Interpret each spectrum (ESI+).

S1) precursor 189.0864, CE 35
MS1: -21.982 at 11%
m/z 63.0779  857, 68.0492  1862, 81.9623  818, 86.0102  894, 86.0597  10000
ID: Fragments: 86.0597 C4H8NO+, 68.0492 C4H6N+. Ion C7H13N2O4+, likely [M+H]+ of C7H12N2O4; structure open. Class: Carboxylic acids and derivatives. Estimated probability 0.76. Eluted at 629 s.
Structure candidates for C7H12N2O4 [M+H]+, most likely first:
glycyl-hydroxyproline, NCC(=O)N1CC(O)CC1C(=O)O: 0.37
O=C(O)CNC(=O)C1CC(O)CN1: 0.16
not listed: 0.47

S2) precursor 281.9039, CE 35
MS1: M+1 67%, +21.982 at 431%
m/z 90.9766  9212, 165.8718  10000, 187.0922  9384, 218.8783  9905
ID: Likely inorganic or metal-containing ion. Estimated probability 0.65. Eluted at 744 s.

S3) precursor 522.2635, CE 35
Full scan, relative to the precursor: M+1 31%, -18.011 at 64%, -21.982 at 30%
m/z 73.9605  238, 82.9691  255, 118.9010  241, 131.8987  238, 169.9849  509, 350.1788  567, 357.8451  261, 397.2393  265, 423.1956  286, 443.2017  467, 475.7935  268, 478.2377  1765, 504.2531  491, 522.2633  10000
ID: Mass differences fit H2O to 504.2531. Formula candidates: C22H40N3O11+ 0.09. Eluted at 568 s.

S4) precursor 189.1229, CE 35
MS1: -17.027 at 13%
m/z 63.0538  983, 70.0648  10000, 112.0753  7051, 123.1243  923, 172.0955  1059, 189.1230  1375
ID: Mass differences fit NH3 to 172.0955. Assigned ions: 172.0955 C8H14NO3+, 112.0753 C6H10NO+, 70.0648 C4H8N+. Ion C8H17N2O3+, likely [M+H]+ of C8H16N2O3; structure open. Estimated probability 0.75. Eluted at 578 s.

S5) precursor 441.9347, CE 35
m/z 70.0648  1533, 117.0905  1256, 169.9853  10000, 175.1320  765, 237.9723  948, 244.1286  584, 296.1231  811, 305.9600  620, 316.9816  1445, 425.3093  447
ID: Likely inorganic or metal-containing ion. Estimated probability 0.80. The spectrum may be mixed. Eluted at 568 s.

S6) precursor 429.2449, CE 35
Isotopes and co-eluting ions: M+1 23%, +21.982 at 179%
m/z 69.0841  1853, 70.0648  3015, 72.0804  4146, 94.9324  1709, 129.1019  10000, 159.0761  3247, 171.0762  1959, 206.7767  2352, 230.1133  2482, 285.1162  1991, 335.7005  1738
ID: No confident match or formula. Eluted at 545 s.

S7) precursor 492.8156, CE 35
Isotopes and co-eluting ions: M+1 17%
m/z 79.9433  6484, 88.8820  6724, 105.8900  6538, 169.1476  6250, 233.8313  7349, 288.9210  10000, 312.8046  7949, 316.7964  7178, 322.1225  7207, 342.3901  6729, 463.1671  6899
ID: Likely inorganic or metal-containing ion. Estimated probability 0.65. Eluted at 739 s.

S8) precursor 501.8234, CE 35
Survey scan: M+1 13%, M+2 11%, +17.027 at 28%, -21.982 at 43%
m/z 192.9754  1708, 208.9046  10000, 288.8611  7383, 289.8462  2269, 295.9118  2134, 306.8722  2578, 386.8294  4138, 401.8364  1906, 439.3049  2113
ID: Likely inorganic or metal-containing ion. Estimated probability 0.80. Eluted at 758 s.

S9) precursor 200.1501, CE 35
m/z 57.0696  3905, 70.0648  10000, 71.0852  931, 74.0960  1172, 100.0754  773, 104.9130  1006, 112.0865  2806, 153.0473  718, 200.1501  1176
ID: No annotation. The spectrum may be mixed. Eluted at 638 s.

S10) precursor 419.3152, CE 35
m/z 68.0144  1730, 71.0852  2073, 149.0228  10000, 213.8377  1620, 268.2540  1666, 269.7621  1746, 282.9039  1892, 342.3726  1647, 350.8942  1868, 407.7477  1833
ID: The ion is C26H43O4+. This scan alone may not settle the call. Some main peaks are unassigned, so the spectrum may be mixed. The spectrum may be mixed. Eluted at 814 s.

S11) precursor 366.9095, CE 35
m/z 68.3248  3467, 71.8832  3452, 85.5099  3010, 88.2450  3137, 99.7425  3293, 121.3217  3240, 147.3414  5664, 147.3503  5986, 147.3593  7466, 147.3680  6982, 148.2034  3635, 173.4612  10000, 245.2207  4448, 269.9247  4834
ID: Likely inorganic or metal-containing ion. This scan alone may not settle the call. Estimated probability 0.78. The spectrum may be mixed. Eluted at 767 s.

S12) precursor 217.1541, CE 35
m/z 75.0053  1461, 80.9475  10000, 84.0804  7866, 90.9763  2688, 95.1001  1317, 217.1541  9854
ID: The ion is C10H21N2O3+. This scan alone may not settle the call. Eluted at 557 s.

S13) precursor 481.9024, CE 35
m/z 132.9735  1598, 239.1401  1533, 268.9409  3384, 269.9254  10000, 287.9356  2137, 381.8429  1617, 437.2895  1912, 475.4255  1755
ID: Likely inorganic or metal-containing ion. Estimated probability 0.65. Eluted at 760 s.

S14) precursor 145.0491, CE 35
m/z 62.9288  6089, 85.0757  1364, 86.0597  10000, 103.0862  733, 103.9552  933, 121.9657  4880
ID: The ion is C6H9O4+. This ion alone may not settle the call. Some main peaks are unassigned, so the spectrum may be mixed. The spectrum may be mixed. Eluted at 667 s.

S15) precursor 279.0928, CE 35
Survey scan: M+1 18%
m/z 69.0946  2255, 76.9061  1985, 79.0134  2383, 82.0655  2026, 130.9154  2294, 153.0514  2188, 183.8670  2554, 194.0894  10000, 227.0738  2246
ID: Formula candidates: C8H15N4O7+ 0.19. Eluted at 622 s.

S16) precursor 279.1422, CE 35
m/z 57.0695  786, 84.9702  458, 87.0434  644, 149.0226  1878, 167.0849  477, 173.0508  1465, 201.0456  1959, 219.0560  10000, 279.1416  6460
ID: Unknown. The spectrum may be mixed. Eluted at 579 s.

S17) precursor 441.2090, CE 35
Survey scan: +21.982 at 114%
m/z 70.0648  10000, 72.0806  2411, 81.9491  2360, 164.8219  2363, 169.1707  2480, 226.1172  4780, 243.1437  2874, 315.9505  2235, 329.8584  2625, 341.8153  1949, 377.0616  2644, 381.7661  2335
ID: Unknown. Eluted at 546 s.

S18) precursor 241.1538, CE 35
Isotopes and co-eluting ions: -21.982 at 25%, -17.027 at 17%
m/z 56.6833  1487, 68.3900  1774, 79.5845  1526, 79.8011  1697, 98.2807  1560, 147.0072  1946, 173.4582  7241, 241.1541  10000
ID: The ion is C12H21N2O3+. This scan alone may not settle the call. Some main peaks are unassigned, so the spectrum may be mixed. Eluted at 530 s.

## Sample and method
Organism or sample type: Homo sapiens
Acquired on: Obitrap ID-X Tribrid
Method: HILIC, positive ESI, metabolomics
Decomposition stage: Fresh
Clinical group: deceased body donor
Time: 2-10 days (fresh, pre-placement)
Material: tibial bone
Dataset: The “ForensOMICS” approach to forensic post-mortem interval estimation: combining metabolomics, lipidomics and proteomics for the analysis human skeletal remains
